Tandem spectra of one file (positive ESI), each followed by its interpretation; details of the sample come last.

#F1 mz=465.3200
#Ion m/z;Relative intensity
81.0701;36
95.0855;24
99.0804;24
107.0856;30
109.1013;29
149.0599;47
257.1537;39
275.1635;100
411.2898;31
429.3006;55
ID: Losses from the precursor: 2 H2O to 429.3006, 3 H2O to 411.2898. Low-mass fragments fit 109.1013 C8H13+, 107.0856 C8H11+, 81.0701 C6H9+. Retention time: 188 s.

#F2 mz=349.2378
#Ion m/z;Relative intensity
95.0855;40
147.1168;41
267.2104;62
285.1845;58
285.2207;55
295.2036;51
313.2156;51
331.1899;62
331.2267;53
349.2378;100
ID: Losses from the precursor: H2O to 331.2267, 2 H2O to 313.2156, CH2O2 + H2O to 285.2207. Ion formula C21H33O4+; adduct and structure open. Retention time: 188 s.

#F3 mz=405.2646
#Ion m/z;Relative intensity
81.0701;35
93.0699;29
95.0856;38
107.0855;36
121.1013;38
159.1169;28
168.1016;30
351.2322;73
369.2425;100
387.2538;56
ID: Losses from the precursor: H2O to 387.2538, 2 H2O to 369.2425, 3 H2O to 351.2322. Low-mass fragments fit 107.0855 C8H11+, 95.0856 C7H11+, 81.0701 C6H9+. Retention time: 189 s.

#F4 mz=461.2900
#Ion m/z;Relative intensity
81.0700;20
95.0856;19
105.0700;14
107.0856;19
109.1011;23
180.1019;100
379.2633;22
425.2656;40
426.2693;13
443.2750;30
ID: Ion formula C27H41O6+; adduct and structure open. Retention time: 189 s.

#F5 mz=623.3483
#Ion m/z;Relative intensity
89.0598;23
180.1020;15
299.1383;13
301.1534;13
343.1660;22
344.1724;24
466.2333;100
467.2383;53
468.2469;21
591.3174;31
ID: Ion formula probably C34H47N4O7+. Retention time: 190 s.

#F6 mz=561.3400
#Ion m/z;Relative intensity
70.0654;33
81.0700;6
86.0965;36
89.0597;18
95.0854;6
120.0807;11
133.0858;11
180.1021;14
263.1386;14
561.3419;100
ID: Low-mass fragments fit 89.0597 C4H9O2+, 86.0965 C5H12N+, 70.0654 C4H8N+. Commonly read as 89.0597 (polyethylene glycol unit), 86.0965 (leucine or isoleucine immonium), 70.0654 (proline immonium), though other structures fit. Retention time: 190 s.

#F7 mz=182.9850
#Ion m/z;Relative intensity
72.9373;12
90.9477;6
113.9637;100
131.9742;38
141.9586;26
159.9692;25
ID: Reads as inorganic or metal-containing ion. Retention time: 190 s.

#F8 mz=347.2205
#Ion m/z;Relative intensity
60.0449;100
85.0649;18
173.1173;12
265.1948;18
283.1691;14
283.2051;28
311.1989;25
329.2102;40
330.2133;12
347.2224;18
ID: Losses from the precursor: H2O to 329.2102, 2 H2O to 311.1989, CH2O2 + H2O to 283.2051. C21H31O4+; most likely C21H30O4 as [M+H]+. No structure assigned. Retention time: 191 s.

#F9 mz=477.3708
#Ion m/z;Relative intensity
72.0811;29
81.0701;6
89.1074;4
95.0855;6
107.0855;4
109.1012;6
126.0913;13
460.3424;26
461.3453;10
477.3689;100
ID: Losses from the precursor: NH3 to 460.3424. C28H49N2O4+; most likely C28H48N2O4 as [M+H]+. No structure assigned. Likely class: Steroids and steroid derivatives. Retention time: 191 s.
Structure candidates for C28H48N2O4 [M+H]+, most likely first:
- CC(CCC(=O)NCCCCN)C1CCC2C3C(=O)C(O)C4CC(O)CCC4(C)C3CCC12C (in silico) 0.11
- CC(CCC(=O)NCCCCN)C1CCC2C3C(=O)CC4CC(O)CCC4(C)C3CC(O)C12C (in silico) 0.03
- other 0.86

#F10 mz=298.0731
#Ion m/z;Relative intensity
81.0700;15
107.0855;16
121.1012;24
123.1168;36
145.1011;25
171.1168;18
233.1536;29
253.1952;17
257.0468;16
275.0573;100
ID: Low-mass fragments fit 145.1011 C11H13+, 123.1168 C9H15+, 107.0855 C8H11+. Retention time: 191 s.

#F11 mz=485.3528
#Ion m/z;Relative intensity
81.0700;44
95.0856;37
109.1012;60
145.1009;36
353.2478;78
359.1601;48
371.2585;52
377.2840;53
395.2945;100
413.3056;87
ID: Low-mass fragments fit 109.1012 C8H13+, 95.0856 C7H11+, 81.0700 C6H9+. Retention time: 192 s.

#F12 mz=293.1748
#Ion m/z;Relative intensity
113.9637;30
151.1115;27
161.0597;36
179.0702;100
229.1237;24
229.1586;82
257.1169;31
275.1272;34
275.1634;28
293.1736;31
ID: Losses from the precursor: H2O to 275.1634, CH2O2 + H2O to 229.1586. Ion formula probably C17H25O4+. Retention time: 192 s.

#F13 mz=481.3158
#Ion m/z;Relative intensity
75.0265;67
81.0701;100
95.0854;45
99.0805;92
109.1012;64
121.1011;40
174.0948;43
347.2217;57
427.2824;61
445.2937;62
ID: Losses from the precursor: 2 H2O to 445.2937, 3 H2O to 427.2824. Low-mass fragments fit 109.1012 C8H13+, 95.0854 C7H11+, 81.0701 C6H9+. Retention time: 193 s.

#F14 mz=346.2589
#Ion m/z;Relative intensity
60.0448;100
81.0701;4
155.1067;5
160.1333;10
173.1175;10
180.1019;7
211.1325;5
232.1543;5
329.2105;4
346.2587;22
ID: Ion formula probably C18H36NO5+. This scan alone may not settle the call. Retention time: 193 s.

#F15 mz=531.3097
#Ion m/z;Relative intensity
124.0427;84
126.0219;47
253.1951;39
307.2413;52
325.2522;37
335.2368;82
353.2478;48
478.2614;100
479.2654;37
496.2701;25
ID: Tentatively CC(C=CC(=O)NCCS(=O)(=O)O)C1CCC2C3C(O)C(O)C4CC(O)CCC4(C)C3CCC12C (C26H43NO7S, [M+NH4]+). Likely class: Steroids and steroid derivatives. Retention time: 194 s.
Structure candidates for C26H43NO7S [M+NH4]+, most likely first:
- CC(C=CC(=O)NCCS(=O)(=O)O)C1CCC2C3C(O)C(O)C4CC(O)CCC4(C)C3CCC12C 0.59
- other 0.41

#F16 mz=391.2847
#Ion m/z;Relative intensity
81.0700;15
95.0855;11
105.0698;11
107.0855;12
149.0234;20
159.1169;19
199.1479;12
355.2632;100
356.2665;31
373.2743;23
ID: Losses from the precursor: H2O to 373.2743, 2 H2O to 355.2632. [M+H-H2O]+ of C24H40O5; probably cholic acid, CC(CCC(=O)O)C1CCC2C3C(O)CC4CC(O)CCC4(C)C3CC(O)C12C or a near isomer. Likely class: Steroids and steroid derivatives. Retention time: 194 s.
Structure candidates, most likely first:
- cholic acid, CC(CCC(=O)O)C1CCC2C3C(O)CC4CC(O)CCC4(C)C3CC(O)C12C as [M+H-H2O]+ 0.35
- CC(CCC(=O)O)C1CCC2C3CCC4CC(O)CCC4(C)C34OC4CC12C as [M+H]+ 0.04
- 3beta-Hydroxy-11-oxo-5beta-cholan-24-oic Acid, CC(CCC(=O)O)C1CCC2C3CCC4CC(O)CCC4(C)C3C(=O)CC12C as [M+H]+ 0.04
- CC(CCC(=O)O)C1CCC2C3C(O)CC4CC(O)CCC4(C)C3C(O)CC12C as [M+H-H2O]+ 0.04
- 3alpha,12alpha,15alpha-Trihydroxy-5beta-cholan-24-oic Acid, CC(CCC(=O)O)C1CC(O)C2C3CCC4CC(O)CCC4(C)C3CC(O)C12C as [M+H-H2O]+ 0.04
- other 0.49

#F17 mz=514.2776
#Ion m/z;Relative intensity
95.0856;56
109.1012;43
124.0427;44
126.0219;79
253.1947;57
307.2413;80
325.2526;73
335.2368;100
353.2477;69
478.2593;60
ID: Low-mass fragments fit 109.1012 C8H13+, 95.0856 C7H11+. Tentative formulas, best first: C22H45NO10P+ (score 0.21, explains 100%). Retention time: 194 s.

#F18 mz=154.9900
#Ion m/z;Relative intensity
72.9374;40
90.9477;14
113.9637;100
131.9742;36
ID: Reads as inorganic or metal-containing ion. Retention time: 194 s.

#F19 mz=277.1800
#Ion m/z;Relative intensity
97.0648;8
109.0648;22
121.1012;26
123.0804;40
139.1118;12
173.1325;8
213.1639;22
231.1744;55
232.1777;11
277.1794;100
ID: Losses from the precursor: CH2O2 to 231.1744, CH2O2 + H2O to 213.1639. Tentatively 13-Keto-8(14)-Podocarpen-18-oic acid, CC1(C(=O)O)CCCC2(C)C3CCC(=O)C=C3CCC12 (C17H24O3, [M+H]+). Retention time: 194 s.
Structure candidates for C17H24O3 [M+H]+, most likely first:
- 13-Keto-8(14)-Podocarpen-18-oic acid, CC1(C(=O)O)CCCC2(C)C3CCC(=O)C=C3CCC12 0.61
- CC1(C(=O)O)CCC2C(CCC3=CC(=O)CCC32C)C1 0.04
- CC(C)=C1CC(C)(C(=O)O)C23CCCC12CC(=O)CC3 0.03
- other 0.32

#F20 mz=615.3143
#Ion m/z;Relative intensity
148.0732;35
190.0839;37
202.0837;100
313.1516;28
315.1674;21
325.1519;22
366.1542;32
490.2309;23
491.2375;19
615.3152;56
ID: Tentatively Urobilinogen, CCC1=C(C)C(Cc2[nH]c(Cc3[nH]c(CC4NC(=O)C(C)=C4CC)c(C)c3CCC(=O)O)c(CCC(=O)O)c2C)NC1=O (C33H44N4O6, [M+Na]+). Likely class: Tetrapyrroles and derivatives. Retention time: 195 s.
Structure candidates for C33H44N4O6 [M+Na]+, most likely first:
- Urobilinogen, CCC1=C(C)C(Cc2[nH]c(Cc3[nH]c(CC4NC(=O)C(C)=C4CC)c(C)c3CCC(=O)O)c(CCC(=O)O)c2C)NC1=O 0.64
- CCC1=C(C)C(Cc2[nH]c(Cc3[nH]c(CC4NC(=O)C(CC)=C4C)c(C)c3CCC(=O)O)c(CCC(=O)O)c2C)NC1=O 0.04
- other 0.32

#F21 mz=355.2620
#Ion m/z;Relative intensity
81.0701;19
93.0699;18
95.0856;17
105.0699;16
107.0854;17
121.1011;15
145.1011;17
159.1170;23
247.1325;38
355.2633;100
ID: Ion formula C24H35O2+; adduct and structure open. Likely class: Steroids and steroid derivatives. Retention time: 195 s.
Structure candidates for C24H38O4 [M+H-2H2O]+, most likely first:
- Apocholic acid, CC(CCC(=O)O)C1CCC2=C3CCC4CC(O)CCC4(C)C3CC(O)C21C 0.33
- CC(CCC(=O)O)C1CCC2C3C(O)CC4CCC=CC4(C)C3CC(O)C12C 0.11
- other 0.56

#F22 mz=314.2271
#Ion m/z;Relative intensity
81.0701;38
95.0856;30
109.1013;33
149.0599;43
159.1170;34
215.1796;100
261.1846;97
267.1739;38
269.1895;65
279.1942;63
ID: Low-mass fragments fit 109.1013 C8H13+, 95.0856 C7H11+, 81.0701 C6H9+. Retention time: 195 s.

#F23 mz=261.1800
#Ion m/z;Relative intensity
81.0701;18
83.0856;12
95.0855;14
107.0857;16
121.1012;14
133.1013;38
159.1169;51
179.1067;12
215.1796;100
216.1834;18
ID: Low-mass fragments fit 95.0855 C7H11+, 83.0856 C6H11+, 81.0701 C6H9+. Retention time: 195 s.

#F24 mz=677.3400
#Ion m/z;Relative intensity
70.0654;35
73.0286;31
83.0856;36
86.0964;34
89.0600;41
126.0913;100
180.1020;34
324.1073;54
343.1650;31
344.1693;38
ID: Low-mass fragments fit 89.0600 C4H9O2+, 83.0856 C6H11+, 70.0654 C4H8N+. Commonly read as 89.0600 (polyethylene glycol unit), 70.0654 (proline immonium), though other structures fit. Retention time: 196 s.

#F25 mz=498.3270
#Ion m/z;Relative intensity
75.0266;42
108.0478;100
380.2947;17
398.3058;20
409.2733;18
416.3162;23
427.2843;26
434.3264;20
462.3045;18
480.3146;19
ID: Losses from the precursor: H2O to 480.3146, 2 H2O to 462.3045. C27H48NO5S+; most likely C27H47NO5S as [M+H]+. No structure assigned. This scan alone may not settle the call. Retention time: 196 s.
Structure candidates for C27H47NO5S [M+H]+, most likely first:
- CC(CCC(=O)NCCS(C)=O)C1CCC2C3C(O)CC4CC(O)CCC4(C)C3CC(O)C12C 0.14
- CC(CCC(=O)NCCS(C)=O)C1CCC2C3C(O)C(O)C4CC(O)CCC4(C)C3CCC12C (in silico) 0.08
- other 0.78

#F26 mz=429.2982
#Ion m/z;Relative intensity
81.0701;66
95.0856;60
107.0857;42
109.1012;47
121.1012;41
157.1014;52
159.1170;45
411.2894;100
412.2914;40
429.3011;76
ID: Losses from the precursor: H2O to 411.2894. Low-mass fragments fit 157.1014 C12H13+, 95.0856 C7H11+, 81.0701 C6H9+. Retention time: 198 s.

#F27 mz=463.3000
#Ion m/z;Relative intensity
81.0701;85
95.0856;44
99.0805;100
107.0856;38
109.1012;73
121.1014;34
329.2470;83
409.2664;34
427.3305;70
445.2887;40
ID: Losses from the precursor: H2O to 445.2887, 3 H2O to 409.2664. Low-mass fragments fit 109.1012 C8H13+, 95.0856 C7H11+, 81.0701 C6H9+. Tentative formulas, best first: C26H43N2O3S+ (score 0.18, explains 86%). Retention time: 199 s.

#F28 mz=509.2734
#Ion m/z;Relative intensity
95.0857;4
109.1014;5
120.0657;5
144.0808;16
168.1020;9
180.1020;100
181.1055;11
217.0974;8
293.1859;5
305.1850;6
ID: Low-mass fragments fit 144.0808 C10H10N+, 109.1014 C8H13+. Retention time: 199 s.

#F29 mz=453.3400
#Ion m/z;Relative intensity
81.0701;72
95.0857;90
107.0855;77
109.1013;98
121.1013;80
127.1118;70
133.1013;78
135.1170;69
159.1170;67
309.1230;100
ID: Ion formula C30H45O3+; adduct and structure open. Retention time: 199 s.

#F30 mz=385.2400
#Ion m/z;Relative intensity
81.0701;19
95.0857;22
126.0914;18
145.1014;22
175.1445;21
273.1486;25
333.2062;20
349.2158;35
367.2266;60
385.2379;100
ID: Low-mass fragments fit 145.1014 C11H13+, 95.0857 C7H11+, 81.0701 C6H9+. Retention time: 199 s.

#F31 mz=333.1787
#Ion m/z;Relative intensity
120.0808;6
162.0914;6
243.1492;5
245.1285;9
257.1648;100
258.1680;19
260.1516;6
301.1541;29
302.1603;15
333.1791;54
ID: Losses from the precursor: CH4O to 301.1541. C18H25N2O4+; most likely C18H24N2O4 as [M+H]+. No structure assigned. Retention time: 200 s.

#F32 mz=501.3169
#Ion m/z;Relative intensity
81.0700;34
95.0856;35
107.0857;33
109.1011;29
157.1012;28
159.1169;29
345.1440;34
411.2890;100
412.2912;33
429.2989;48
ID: Low-mass fragments fit 107.0857 C8H11+, 95.0856 C7H11+, 81.0700 C6H9+. Retention time: 200 s.

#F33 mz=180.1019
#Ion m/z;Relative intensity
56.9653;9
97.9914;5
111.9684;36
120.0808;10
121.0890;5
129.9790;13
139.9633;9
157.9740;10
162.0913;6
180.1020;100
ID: Losses from the precursor: H2O to 162.0913, C2H4O2 to 120.0808. Ion formula probably C10H14NO2+. Retention time: 201 s.

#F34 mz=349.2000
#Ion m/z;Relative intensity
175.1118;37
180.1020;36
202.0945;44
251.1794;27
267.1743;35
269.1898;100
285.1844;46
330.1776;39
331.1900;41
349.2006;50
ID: Losses from the precursor: H2O to 331.1900, CH2O2 + H2O to 285.1844. C20H29O5+; most likely C20H28O5 as [M+H]+. No structure assigned. Retention time: 202 s.

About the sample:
Organism or sample type: Rattus norvegicus
Acquired on: Q Exactive
Study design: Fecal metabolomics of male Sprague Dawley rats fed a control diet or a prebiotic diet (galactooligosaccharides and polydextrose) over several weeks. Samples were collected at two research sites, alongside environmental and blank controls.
Material: feces
Dataset: ONR RatStudy
